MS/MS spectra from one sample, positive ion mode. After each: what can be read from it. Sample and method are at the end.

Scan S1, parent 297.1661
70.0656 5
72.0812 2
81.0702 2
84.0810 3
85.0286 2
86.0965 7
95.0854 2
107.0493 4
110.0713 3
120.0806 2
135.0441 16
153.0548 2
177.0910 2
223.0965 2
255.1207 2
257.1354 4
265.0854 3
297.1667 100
Small ions: 95.0854 C7H11+, 86.0965 C5H12N+, 85.0286 C4H5O2+, 84.0810 C5H10N+, 81.0702 C6H9+, 72.0812 C4H10N+, 70.0656 C4H8N+. Possible markers: 86.0965 (leucine or isoleucine immonium), 84.0810 (lysine or pipecolate immonium), 70.0656 (proline immonium). Retention time: 2.1 min.

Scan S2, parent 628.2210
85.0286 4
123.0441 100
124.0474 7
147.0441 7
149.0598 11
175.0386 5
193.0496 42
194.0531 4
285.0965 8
Ion formula probably C28H38NO15+. Retention time: 2.1 min.
Annotated peaks: m/z 123.0441 C7H7O2+; m/z 147.0441 C9H7O2+; m/z 149.0598 C9H9O2+; m/z 175.0386 C10H7O3+; m/z 193.0496 C10H9O4+; m/z 285.0965 C13H17O7+

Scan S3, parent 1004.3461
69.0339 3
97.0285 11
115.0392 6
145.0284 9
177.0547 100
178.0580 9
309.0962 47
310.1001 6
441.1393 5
Ion C40H62NO28+, likely [M+NH4]+ of C40H58O28; structure open. Retention time: 1.9 min.
Annotated peaks: m/z 97.0285 C5H5O2+; m/z 115.0392 C5H7O3+; m/z 145.0284 C9H5O2+; m/z 177.0547 C10H9O3+; m/z 309.0962 C15H17O7+; m/z 441.1393 C20H25O11+

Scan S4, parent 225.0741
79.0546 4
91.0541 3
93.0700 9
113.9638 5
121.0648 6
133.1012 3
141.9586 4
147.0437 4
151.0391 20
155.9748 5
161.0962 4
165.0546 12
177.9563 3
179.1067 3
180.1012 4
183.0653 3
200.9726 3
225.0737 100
Small ions: 93.0700 C7H9+, 91.0541 C7H7+, 79.0546 C6H7+. Possible markers: 91.0541 (benzyl or tropylium). Retention time: 2.2 min.

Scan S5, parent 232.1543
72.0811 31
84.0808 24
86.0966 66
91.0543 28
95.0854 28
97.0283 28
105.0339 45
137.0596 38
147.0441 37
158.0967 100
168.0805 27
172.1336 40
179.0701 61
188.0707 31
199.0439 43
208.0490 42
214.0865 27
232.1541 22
Ion formula probably C11H22NO4+. Retention time: 1.9 min.

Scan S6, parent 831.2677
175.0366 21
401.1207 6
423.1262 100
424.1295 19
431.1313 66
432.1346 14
Ion C38H48NaO19+, likely [M+Na]+ of C38H48O19; structure open. Retention time: 1.9 min.
Annotated peaks: m/z 175.0366 C8H8NaO3+

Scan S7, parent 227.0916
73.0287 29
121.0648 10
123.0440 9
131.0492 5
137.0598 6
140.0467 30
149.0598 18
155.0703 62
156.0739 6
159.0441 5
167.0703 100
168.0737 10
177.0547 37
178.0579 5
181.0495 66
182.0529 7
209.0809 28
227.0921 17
Tentatively COc1cc(C(=O)CCO)cc(OC)c1O or a related isomer (C11H14O5, [M+H]+). Retention time: 1.9 min.
Annotated peaks: m/z 73.0287 C3H5O2+; m/z 121.0648 C8H9O+; m/z 123.0440 C7H7O2+; m/z 131.0492 C9H7O+ (C2H8O4 lost); m/z 137.0598 C8H9O2+ (C3H6O3 lost); m/z 140.0467 C7H8O3+•; m/z 149.0598 C9H9O2+ (C2H6O3 lost); m/z 155.0703 C8H11O3+ (C3H4O2 lost); m/z 159.0441 C10H7O2+ (CH8O3 lost); m/z 167.0703 C9H11O3+ (C2H4O2 lost); m/z 177.0547 C10H9O3+ (CH6O2 lost); m/z 181.0495 C9H9O4+ (C2H6O lost); m/z 209.0809 C11H13O4+ (H2O lost); m/z 227.0921 precursor
Structure candidates for C11H14O5 [M+H]+, most likely first: COc1cc(C(=O)CCO)cc(OC)c1O, p=20%; other, p=80%

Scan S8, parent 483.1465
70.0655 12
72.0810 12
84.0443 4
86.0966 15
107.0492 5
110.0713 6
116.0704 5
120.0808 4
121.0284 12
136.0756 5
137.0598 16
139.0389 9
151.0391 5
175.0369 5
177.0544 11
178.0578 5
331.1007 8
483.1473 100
Small ions: 120.0808 C8H10N+, 116.0704 C5H10NO2+, 107.0492 C7H7O+, 86.0966 C5H12N+, 84.0443 C4H6NO+, 72.0810 C4H10N+, 70.0655 C4H8N+. Possible markers: 120.0808 (phenylalanine immonium), 86.0966 (leucine or isoleucine immonium), 84.0443 (glutamate or glutamine fragment). Retention time: 1.9 min.

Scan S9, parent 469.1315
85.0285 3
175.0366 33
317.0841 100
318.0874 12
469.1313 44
[M+Na]+ of C19H26O12; probably Gaultherin, COC(=O)c1ccccc1OC1OC(COC2OCC(O)C(O)C2O)C(O)C(O)C1O or a near isomer. Class: Organooxygen compounds. Retention time: 1.8 min.
Annotated peaks: m/z 175.0366 C8H8NaO3+; m/z 317.0841 C11H18NaO9+; m/z 469.1313 precursor
Structure candidates for C19H26O12 [M+Na]+, most likely first: Gaultherin, COC(=O)c1ccccc1OC1OC(COC2OCC(O)C(O)C2O)C(O)C(O)C1O, p=39%; other, p=61%

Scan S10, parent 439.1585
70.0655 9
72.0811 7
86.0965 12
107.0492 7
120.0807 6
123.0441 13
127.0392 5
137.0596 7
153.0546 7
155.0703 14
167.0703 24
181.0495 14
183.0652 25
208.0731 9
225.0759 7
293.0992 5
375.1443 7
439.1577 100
Precursor loses CH2O2 + H2O to 375.1443, C6H10O4 to 293.0992. Small ions: 127.0392 C6H7O3+, 123.0441 C7H7O2+, 120.0807 C8H10N+, 107.0492 C7H7O+, 86.0965 C5H12N+, 72.0811 C4H10N+, 70.0655 C4H8N+. Possible markers: 120.0807 (phenylalanine immonium), 86.0965 (leucine or isoleucine immonium), 70.0655 (proline immonium). Candidate ion formulas, none certain: C15H28N4O9P+ (100% of fragment height). Retention time: 2.0 min.

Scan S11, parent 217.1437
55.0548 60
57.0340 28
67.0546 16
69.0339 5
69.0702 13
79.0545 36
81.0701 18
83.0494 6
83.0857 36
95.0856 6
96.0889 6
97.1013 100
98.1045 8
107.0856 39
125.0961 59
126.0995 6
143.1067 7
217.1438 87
A weak lead: MG 8:0;O, C11H22O5, [M+H-H2O]+. Retention time: 2.2 min.
Annotated peaks: m/z 55.0548 C4H7+; m/z 57.0340 C3H5O+; m/z 67.0546 C5H7+; m/z 69.0339 C4H5O+; m/z 69.0702 C5H9+; m/z 79.0545 C6H7+; m/z 81.0701 C6H9+; m/z 83.0494 C5H7O+; m/z 83.0857 C6H11+; m/z 95.0856 C7H11+; m/z 97.1013 C7H13+; m/z 107.0856 C8H11+; m/z 125.0961 C8H13O+ (C3H8O3 lost); m/z 143.1067 C8H15O2+ (C3H6O2 lost); m/z 217.1438 precursor

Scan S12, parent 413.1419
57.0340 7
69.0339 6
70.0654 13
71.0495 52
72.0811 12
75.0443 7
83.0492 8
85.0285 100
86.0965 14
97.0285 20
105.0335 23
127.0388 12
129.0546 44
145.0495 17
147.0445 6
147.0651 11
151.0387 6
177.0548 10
Small ions: 97.0285 C5H5O2+, 86.0965 C5H12N+, 85.0285 C4H5O2+, 83.0492 C5H7O+, 75.0443 C3H7O2+, 72.0811 C4H10N+, 71.0495 C4H7O+, 70.0654 C4H8N+, 69.0339 C4H5O+, 57.0340 C3H5O+. Retention time: 1.9 min.

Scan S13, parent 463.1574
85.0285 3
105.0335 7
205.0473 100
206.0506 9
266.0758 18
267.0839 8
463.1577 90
Tentatively COc1cc(C(O)C(CO)Oc2c(OC)cc(C(O)C(O)CO)cc2OC)ccc1O (C21H28O10, [M+Na]+). Retention time: 1.9 min.
Annotated peaks: m/z 105.0335 C7H5O+; m/z 205.0473 C9H10NaO4+; m/z 266.0758 C11H15NaO6+•; m/z 267.0839 C11H16NaO6+; m/z 463.1577 precursor
Structure candidates for C21H28O10 [M+Na]+, most likely first: COc1cc(C(O)C(CO)Oc2c(OC)cc(C(O)C(O)CO)cc2OC)ccc1O, p=57%; other, p=43%

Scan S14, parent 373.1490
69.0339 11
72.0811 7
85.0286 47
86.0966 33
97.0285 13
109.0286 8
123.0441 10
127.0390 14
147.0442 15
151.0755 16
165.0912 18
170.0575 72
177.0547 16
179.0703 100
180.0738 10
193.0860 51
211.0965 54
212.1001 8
Precursor loses C6H10O5 to 211.0965, C6H12O6 to 193.0860. Small ions: 109.0286 C6H5O2+, 97.0285 C5H5O2+, 86.0966 C5H12N+, 85.0286 C4H5O2+, 72.0811 C4H10N+, 69.0339 C4H5O+. Possible markers: 86.0966 (leucine or isoleucine immonium). Retention time: 2.0 min.

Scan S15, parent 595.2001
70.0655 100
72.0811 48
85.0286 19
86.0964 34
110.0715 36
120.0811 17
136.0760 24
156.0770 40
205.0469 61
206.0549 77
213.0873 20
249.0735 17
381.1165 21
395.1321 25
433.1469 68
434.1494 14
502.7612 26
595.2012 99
Precursor loses C6H10O5 to 433.1469. Small ions: 136.0760 C8H10NO+, 120.0811 C8H10N+, 86.0964 C5H12N+, 85.0286 C4H5O2+, 72.0811 C4H10N+, 70.0655 C4H8N+. Possible markers: 136.0760 (tyrosine immonium), 120.0811 (phenylalanine immonium), 86.0964 (leucine or isoleucine immonium). Retention time: 2.0 min.

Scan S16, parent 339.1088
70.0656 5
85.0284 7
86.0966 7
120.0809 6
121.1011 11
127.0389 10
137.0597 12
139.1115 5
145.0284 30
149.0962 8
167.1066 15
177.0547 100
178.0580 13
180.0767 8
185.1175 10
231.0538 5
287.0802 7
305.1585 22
Small ions: 149.0962 C10H13O+, 121.1011 C9H13+, 120.0809 C8H10N+, 86.0966 C5H12N+, 85.0284 C4H5O2+, 70.0656 C4H8N+. Retention time: 2.1 min.

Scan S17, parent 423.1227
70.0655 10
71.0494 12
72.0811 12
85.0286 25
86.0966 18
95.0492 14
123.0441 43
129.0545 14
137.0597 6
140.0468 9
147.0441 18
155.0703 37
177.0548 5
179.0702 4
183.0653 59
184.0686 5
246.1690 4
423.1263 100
Small ions: 95.0492 C6H7O+, 86.0966 C5H12N+, 85.0286 C4H5O2+, 72.0811 C4H10N+, 71.0494 C4H7O+, 70.0655 C4H8N+. Possible markers: 86.0966 (leucine or isoleucine immonium), 70.0655 (proline immonium). Candidate ion formulas, none certain: C15H23N2O12+ (94% of fragment height). Retention time: 1.9 min.

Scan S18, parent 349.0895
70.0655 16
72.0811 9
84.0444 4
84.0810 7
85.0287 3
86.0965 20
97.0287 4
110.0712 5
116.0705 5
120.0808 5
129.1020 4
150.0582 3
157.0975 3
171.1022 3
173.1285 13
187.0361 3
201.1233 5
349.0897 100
Precursor loses C6H10O5 to 187.0361. Small ions: 171.1022 C9H15O3+, 120.0808 C8H10N+, 116.0705 C5H10NO2+, 97.0287 C5H5O2+, 86.0965 C5H12N+, 85.0287 C4H5O2+, 84.0810 C5H10N+, 84.0444 C4H6NO+, 72.0811 C4H10N+, 70.0655 C4H8N+. Possible markers: 120.0808 (phenylalanine immonium), 86.0965 (leucine or isoleucine immonium), 84.0810 (lysine or pipecolate immonium). Candidate ion formulas, none certain: C11H18N4O7P+ (89% of fragment height). Retention time: 1.8 min.

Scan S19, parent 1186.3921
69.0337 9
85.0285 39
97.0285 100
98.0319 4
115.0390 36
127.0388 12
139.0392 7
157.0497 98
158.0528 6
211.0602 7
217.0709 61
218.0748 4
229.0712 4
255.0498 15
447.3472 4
Small ions: 139.0392 C7H7O3+, 115.0390 C5H7O3+, 97.0285 C5H5O2+, 85.0285 C4H5O2+, 69.0337 C4H5O+. Retention time: 2.1 min.

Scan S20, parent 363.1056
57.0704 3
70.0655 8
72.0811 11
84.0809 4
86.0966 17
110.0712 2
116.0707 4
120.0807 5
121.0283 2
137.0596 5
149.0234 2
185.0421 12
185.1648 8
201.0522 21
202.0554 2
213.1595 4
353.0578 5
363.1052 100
Precursor loses C6H10O5 to 201.0522. Small ions: 120.0807 C8H10N+, 116.0707 C5H10NO2+, 86.0966 C5H12N+, 84.0809 C5H10N+, 72.0811 C4H10N+, 70.0655 C4H8N+, 57.0704 C4H9+. Possible markers: 120.0807 (phenylalanine immonium), 86.0966 (leucine or isoleucine immonium), 84.0809 (lysine or pipecolate immonium). Candidate ion formulas, none certain: C12H20N4O7P+ (82% of fragment height). Retention time: 2.0 min.

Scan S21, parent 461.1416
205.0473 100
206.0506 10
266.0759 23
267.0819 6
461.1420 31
Ion C21H26NaO10+, likely [M+Na]+ of C21H26O10; structure open. Retention time: 2.1 min.
Annotated peaks: m/z 205.0473 C9H10NaO4+; m/z 266.0759 C11H15NaO6+•; m/z 461.1420 precursor
Structure candidates for C21H26O10 [M+Na]+, most likely first: COc1cc(C(=O)C(CO)Oc2c(OC)cc(C(O)C(O)CO)cc2OC)ccc1O (in silico), p=23%; other, p=77%

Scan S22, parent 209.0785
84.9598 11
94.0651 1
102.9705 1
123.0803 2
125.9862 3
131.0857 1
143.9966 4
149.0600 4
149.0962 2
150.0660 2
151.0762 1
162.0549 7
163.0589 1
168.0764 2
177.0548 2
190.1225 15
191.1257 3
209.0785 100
Composition C9H14NaO4+; not identified further. Another ion of the same compound would help confirm this. Retention time: 1.8 min.

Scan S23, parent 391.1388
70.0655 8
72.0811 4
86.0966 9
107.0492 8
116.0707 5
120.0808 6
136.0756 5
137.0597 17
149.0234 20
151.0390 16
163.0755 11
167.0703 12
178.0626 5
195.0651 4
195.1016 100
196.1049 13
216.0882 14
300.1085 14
Ion formula probably C20H23O8+. Retention time: 1.9 min.
Annotated peaks: m/z 107.0492 C7H7O+; m/z 137.0597 C8H9O2+; m/z 149.0234 C8H5O3+; m/z 151.0390 C8H7O3+; m/z 163.0755 C10H11O2+; m/z 167.0703 C9H11O3+; m/z 195.0651 C10H11O4+; m/z 195.1016 C11H15O3+

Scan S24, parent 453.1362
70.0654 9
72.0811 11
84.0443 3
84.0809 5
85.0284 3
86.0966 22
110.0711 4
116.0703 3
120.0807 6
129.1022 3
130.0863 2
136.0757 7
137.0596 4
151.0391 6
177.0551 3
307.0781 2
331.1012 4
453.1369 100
Small ions: 130.0863 C6H12NO2+, 120.0807 C8H10N+, 116.0703 C5H10NO2+, 110.0711 C5H8N3+, 86.0966 C5H12N+, 85.0284 C4H5O2+, 84.0809 C5H10N+, 84.0443 C4H6NO+, 72.0811 C4H10N+, 70.0654 C4H8N+. Possible markers: 120.0807 (phenylalanine immonium), 110.0711 (histidine immonium), 86.0966 (leucine or isoleucine immonium). Candidate ion formulas, none certain: C17H21N6O9+ (100% of fragment height). Retention time: 2.0 min.

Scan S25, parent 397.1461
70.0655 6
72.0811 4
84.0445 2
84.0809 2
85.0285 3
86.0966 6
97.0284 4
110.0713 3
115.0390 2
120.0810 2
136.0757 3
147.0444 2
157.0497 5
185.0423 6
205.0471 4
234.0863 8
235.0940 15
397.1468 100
Precursor loses C6H10O5 to 235.0940. Small ions: 120.0810 C8H10N+, 115.0390 C5H7O3+, 86.0966 C5H12N+, 85.0285 C4H5O2+, 84.0809 C5H10N+, 84.0445 C4H6NO+, 72.0811 C4H10N+, 70.0655 C4H8N+. Possible markers: 120.0810 (phenylalanine immonium), 86.0966 (leucine or isoleucine immonium), 84.0809 (lysine or pipecolate immonium). Retention time: 1.9 min.

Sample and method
Source: Mus musculus
Instrument: Q Exactive
Study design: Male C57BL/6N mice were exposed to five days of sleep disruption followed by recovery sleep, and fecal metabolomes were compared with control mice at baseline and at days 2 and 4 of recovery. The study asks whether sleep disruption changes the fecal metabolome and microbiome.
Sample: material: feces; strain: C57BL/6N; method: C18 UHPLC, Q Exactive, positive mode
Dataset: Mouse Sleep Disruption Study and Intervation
Keywords: Sleep Disruption
Accession: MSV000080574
